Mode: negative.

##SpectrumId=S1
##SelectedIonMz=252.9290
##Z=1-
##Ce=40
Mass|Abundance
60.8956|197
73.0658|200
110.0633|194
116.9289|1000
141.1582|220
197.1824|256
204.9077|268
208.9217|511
Reads as inorganic or metal-containing ion. Retention 828 s.

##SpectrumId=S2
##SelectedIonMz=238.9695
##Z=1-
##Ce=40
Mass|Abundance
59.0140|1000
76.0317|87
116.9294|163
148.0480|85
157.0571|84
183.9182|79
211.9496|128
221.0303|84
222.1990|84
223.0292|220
Candidate ion formulas, none certain: C6H7O6S2-, score 0.30. The spectrum may be mixed. Retention 828 s.

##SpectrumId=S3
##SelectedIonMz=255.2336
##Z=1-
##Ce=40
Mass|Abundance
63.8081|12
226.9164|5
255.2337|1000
Best ion formula, uncertain: C16H31O2-. This scan alone may not settle the call. Retention 830 s.

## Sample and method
Organism or sample type: Mus musculus
Acquired on: Thermo Q Exactive HF hybrid Orbitrap
Sample metadata: genotype: FMR1 knockout; material: anterior cingulate cortex; sample source: Anterior Cingulate Cortex; chromatography: Reversed phase; Thermo Hypersil GOLD aQ (100 x 2.1mm,1.9um); treatment: KO
Data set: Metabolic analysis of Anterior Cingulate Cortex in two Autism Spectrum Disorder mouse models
